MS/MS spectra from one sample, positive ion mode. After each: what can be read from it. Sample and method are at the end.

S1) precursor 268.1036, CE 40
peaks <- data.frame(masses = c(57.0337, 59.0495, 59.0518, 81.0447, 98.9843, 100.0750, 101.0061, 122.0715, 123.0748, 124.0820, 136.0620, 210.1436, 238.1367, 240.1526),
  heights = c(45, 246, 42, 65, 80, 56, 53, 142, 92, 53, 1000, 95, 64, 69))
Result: Precursor loses C5H8O4 to 136.0620. [M+H]+ of C10H13N5O4; a weak lead is Adenosine, Nc1ncnc2c1ncn2C1OC(CO)C(O)C1O or something close to it. Estimated probability 0.53. The spectrum may be mixed. tR 305 s.
Structure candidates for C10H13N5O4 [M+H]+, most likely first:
Adenosine, Nc1ncnc2c1ncn2C1OC(CO)C(O)C1O: 0.30
something else: 0.70

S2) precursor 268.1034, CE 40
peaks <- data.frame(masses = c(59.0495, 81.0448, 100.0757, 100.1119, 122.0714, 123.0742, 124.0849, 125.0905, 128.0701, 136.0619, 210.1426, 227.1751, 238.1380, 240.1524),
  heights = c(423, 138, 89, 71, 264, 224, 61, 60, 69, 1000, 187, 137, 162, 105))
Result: Precursor loses C5H8O4 to 136.0619. Tentative composition C10H14N5O4+. A better scan would help confirm this. Estimated probability 0.86. The spectrum may be mixed. tR 282 s.
Structure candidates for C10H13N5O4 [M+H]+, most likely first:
Adenosine, Nc1ncnc2c1ncn2C1OC(CO)C(O)C1O: 0.27
2-(hydroxymethyl)-5-(2-imino-1H-purin-9-yl)oxolane-3,4-diol, N=c1nc2c(c[nH]1)ncn2C1OC(CO)C(O)C1O: 0.03
something else: 0.70

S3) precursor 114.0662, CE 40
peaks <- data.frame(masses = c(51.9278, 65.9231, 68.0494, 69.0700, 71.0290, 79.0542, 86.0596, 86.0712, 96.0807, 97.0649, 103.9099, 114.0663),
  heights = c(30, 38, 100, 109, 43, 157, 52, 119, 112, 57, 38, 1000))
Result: Precursor loses CO to 86.0712. The ion is C4H8N3O+. A better scan would help confirm this. The spectrum may be mixed. tR 266 s.

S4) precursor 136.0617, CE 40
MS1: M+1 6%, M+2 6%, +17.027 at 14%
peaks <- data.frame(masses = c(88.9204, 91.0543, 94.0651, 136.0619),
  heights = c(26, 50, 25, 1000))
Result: Tentative composition C5H6N5+. tR 300 s.

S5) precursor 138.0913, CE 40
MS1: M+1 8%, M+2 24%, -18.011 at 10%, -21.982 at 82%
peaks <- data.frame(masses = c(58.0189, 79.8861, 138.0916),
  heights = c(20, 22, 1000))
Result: The ion is C8H12NO+. A better scan would help confirm this. tR 270 s.

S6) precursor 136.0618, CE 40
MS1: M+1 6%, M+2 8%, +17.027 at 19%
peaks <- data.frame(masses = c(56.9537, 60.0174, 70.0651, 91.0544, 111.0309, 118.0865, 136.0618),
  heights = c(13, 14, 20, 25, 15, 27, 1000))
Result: The ion is C5H6N5+. A better scan would help confirm this. tR 288 s.

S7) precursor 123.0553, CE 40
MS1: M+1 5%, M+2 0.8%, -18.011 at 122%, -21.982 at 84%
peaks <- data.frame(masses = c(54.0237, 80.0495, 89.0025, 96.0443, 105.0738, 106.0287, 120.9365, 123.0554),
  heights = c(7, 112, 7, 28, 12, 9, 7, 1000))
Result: Precursor loses HCN to 96.0443, HNCO to 80.0495. [M+H]+ of C6H6N2O; a weak lead is Nicotinamide, NC(=O)c1cccnc1 or something close to it. Class: Pyridines and derivatives. Estimated probability 0.69. tR 295 s.
Structure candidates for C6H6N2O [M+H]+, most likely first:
Nicotinamide, NC(=O)c1cccnc1: 0.43
something else: 0.57

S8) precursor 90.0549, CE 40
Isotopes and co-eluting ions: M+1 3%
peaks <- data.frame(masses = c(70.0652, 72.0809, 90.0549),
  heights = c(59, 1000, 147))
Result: The ion is C3H8NO2+. Much of the strong signal is not assigned to this ion. tR 290 s.

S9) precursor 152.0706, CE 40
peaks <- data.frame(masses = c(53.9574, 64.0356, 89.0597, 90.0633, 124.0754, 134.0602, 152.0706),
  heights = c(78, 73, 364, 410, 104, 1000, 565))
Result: Precursor loses H2O to 134.0602. Ion C8H10NO2+, likely [M+H]+ of C8H9NO2; structure open. Estimated probability 0.71. The spectrum may be mixed. tR 285 s.
Structure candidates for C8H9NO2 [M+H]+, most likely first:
N-Methylanthranilic Acid, CNc1ccccc1C(=O)O: 0.35
1,2-dihydroindole-3,3-diol, OC1(O)CNc2ccccc21: 0.05
something else: 0.60

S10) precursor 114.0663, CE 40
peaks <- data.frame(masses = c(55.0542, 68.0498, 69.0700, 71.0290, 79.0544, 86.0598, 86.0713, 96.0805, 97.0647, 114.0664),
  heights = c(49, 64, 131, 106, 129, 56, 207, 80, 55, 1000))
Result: Precursor loses CO to 86.0713. The ion is C4H8N3O+. A better scan would help confirm this. The spectrum may be mixed. tR 302 s.

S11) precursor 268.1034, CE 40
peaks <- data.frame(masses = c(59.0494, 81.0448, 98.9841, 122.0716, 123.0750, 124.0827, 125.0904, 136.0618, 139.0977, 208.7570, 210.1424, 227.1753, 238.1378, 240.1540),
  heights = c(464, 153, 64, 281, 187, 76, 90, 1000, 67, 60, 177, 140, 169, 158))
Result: Precursor loses C5H8O4 to 136.0618. Tentative composition C10H14N5O4+. A better scan would help confirm this. Estimated probability 0.84. The spectrum may be mixed. tR 293 s.
Structure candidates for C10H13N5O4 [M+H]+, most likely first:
Adenosine, Nc1ncnc2c1ncn2C1OC(CO)C(O)C1O: 0.24
2-(hydroxymethyl)-5-(2-imino-1H-purin-9-yl)oxolane-3,4-diol, N=c1nc2c(c[nH]1)ncn2C1OC(CO)C(O)C1O: 0.03
something else: 0.73

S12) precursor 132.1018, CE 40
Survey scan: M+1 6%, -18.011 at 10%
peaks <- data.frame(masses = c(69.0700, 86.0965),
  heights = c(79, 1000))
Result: Precursor loses CH2O2 to 86.0965. [M+H]+ of C6H13NO2; a weak lead is Isoleucine, CCC(C)C(N)C(=O)O or something close to it. Class: Carboxylic acids and derivatives. Estimated probability 0.53. tR 276 s.
Structure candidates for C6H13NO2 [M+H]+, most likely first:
Isoleucine, CCC(C)C(N)C(=O)O: 0.32
Leucine, CC(C)CC(N)C(=O)O: 0.09
Norleucine, CCCCC(N)C(=O)O: 0.03
something else: 0.56

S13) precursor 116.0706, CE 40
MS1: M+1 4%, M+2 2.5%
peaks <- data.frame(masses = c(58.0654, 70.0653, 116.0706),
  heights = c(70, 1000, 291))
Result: Precursor loses CH2O2 to 70.0653. Fragment formulas: 70.0653 C4H8N+, 58.0654 C3H8N+. Likely Proline, O=C(O)C1CCCN1 or a close isomer (C5H9NO2, [M+H]+). Class: Carboxylic acids and derivatives. Estimated probability 0.84. tR 293 s.
Structure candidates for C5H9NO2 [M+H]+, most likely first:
Proline, O=C(O)C1CCCN1: 0.49
something else: 0.51

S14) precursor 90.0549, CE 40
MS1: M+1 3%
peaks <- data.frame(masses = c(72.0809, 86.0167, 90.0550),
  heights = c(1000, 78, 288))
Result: The ion is C3H8NO2+. A better scan would help confirm this. Much of the strong signal is not assigned to this ion. tR 302 s.

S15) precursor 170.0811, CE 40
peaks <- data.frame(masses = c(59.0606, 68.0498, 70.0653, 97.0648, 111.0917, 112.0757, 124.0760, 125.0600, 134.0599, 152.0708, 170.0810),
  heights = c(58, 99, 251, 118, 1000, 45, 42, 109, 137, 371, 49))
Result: Precursor loses H2O to 152.0708. The ion is C8H12NO3+. A better scan would help confirm this. Much of the strong signal is not assigned to this ion. The spectrum may be mixed. tR 271 s.

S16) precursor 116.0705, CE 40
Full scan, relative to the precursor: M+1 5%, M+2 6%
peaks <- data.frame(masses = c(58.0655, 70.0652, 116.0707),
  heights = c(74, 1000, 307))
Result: Precursor loses CH2O2 to 70.0652. Likely Proline, O=C(O)C1CCCN1 or a close isomer (C5H9NO2, [M+H]+). Class: Carboxylic acids and derivatives. Estimated probability 0.84. tR 270 s.
Structure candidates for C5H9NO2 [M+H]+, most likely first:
Proline, O=C(O)C1CCCN1: 0.49
something else: 0.51

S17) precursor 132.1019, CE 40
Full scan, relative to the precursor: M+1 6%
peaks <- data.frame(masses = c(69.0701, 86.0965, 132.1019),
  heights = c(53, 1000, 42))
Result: Precursor loses CH2O2 to 86.0965. [M+H]+ of C6H13NO2; a weak lead is Isoleucine, CCC(C)C(N)C(=O)O or something close to it. Class: Carboxylic acids and derivatives. Estimated probability 0.53. tR 288 s.
Structure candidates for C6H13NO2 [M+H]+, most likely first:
Isoleucine, CCC(C)C(N)C(=O)O: 0.32
Leucine, CC(C)CC(N)C(=O)O: 0.09
Norleucine, CCCCC(N)C(=O)O: 0.03
something else: 0.56

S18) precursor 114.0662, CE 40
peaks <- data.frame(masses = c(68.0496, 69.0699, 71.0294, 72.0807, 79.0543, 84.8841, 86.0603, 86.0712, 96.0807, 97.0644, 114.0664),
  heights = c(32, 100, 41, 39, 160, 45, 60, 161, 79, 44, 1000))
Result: Precursor loses CO to 86.0712. The ion is C4H8N3O+. A better scan would help confirm this. The spectrum may be mixed. tR 278 s.

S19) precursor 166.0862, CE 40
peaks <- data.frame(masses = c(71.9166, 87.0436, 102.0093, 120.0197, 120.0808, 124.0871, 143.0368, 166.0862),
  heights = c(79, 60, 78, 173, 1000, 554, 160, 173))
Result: Precursor loses CH2O2 to 120.0808. Likely Phenylalanine, NC(Cc1ccccc1)C(=O)O or a close isomer (C9H11NO2, [M+H]+). Estimated probability 0.71. The spectrum may be mixed. tR 299 s.
Structure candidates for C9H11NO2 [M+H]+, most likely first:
Phenylalanine, NC(Cc1ccccc1)C(=O)O: 0.45
something else: 0.55

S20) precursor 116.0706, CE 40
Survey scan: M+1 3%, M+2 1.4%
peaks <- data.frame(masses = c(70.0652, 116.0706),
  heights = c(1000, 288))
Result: Precursor loses CH2O2 to 70.0652. Likely Proline, O=C(O)C1CCCN1 or a close isomer (C5H9NO2, [M+H]+). Class: Carboxylic acids and derivatives. Estimated probability 0.84. tR 305 s.
Structure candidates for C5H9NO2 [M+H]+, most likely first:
Proline, O=C(O)C1CCCN1: 0.49
something else: 0.51

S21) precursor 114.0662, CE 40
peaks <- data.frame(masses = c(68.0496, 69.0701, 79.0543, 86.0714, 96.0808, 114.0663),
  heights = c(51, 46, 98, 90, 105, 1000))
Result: Precursor loses CO to 86.0714. The ion is C4H8N3O+. A better scan would help confirm this. The spectrum may be mixed. tR 290 s.

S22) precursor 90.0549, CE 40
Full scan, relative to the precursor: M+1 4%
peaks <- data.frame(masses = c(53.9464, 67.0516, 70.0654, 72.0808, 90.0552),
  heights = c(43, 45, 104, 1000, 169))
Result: Tentative composition C3H8NO2+. Much of the strong signal is not assigned to this ion. tR 278 s.

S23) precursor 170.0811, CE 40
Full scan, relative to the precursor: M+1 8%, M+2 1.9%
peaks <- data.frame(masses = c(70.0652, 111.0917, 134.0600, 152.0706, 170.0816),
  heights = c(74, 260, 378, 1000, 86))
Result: Precursor loses H2O to 152.0706, 2 H2O to 134.0600. Likely pyridoxine, Cc1ncc(CO)c(CO)c1O or a close isomer (C8H11NO3, [M+H]+). Class: Pyridines and derivatives. Estimated probability 0.85. tR 283 s.
Structure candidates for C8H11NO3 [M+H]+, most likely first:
pyridoxine, Cc1ncc(CO)c(CO)c1O: 0.45
something else: 0.55

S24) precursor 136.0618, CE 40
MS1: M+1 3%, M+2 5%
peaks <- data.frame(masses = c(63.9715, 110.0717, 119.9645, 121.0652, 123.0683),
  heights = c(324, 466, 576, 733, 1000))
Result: Tentative composition C5H6N5+. Much of the strong signal is not assigned to this ion. tR 293 s.

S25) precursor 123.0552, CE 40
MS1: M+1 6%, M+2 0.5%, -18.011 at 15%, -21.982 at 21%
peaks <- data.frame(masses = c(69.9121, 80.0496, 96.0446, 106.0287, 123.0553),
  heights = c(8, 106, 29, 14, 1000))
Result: Precursor loses NH3 to 106.0287, HCN to 96.0446, HNCO to 80.0496. Likely Nicotinamide, NC(=O)c1cccnc1 or a close isomer (C6H6N2O, [M+H]+). Class: Pyridines and derivatives. Estimated probability 0.71. tR 271 s.
Structure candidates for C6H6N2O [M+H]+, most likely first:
Nicotinamide, NC(=O)c1cccnc1: 0.44
something else: 0.56

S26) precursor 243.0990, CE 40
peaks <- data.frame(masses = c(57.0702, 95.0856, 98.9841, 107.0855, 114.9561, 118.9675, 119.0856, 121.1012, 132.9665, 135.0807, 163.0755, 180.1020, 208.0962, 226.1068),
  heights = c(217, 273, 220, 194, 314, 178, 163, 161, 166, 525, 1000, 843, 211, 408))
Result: Tentative composition C8H20O6P+. A better scan would help confirm this. Much of the strong signal is not assigned to this ion. The spectrum may be mixed. tR 304 s.

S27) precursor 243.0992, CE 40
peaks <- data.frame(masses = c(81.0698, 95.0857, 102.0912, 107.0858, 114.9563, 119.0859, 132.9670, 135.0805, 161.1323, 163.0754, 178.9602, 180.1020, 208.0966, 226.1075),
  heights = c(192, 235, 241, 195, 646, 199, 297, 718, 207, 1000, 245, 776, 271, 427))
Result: Tentative composition C8H20O6P+. A better scan would help confirm this. Much of the strong signal is not assigned to this ion. The spectrum may be mixed. tR 292 s.

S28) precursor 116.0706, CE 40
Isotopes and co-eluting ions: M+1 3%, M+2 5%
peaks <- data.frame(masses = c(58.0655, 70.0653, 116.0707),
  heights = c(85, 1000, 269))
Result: Precursor loses CH2O2 to 70.0653. Main product ions: 70.0653 C4H8N+, 58.0655 C3H8N+. Likely Proline, O=C(O)C1CCCN1 or a close isomer (C5H9NO2, [M+H]+). Class: Carboxylic acids and derivatives. Estimated probability 0.84. tR 281 s.
Structure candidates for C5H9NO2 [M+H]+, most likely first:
Proline, O=C(O)C1CCCN1: 0.49
something else: 0.51

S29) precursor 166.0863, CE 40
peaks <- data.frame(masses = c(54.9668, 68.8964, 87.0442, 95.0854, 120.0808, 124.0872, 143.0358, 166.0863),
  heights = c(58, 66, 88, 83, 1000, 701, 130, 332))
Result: Precursor loses CH2O2 to 120.0808. Low-mass fragments fit 120.0808 C8H10N+, 95.0854 C7H11+, 87.0442 C4H7O2+. Commonly read as 120.0808 (phenylalanine immonium), though other structures fit. The spectrum may be mixed. tR 287 s.

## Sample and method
Organism: Mus musculus
Mass spectrometer: Thermo Q Exactive Plus Orbitrap
Material: bone marrow-derived macrophages
Treatment: untreated
Genotype: wild type
This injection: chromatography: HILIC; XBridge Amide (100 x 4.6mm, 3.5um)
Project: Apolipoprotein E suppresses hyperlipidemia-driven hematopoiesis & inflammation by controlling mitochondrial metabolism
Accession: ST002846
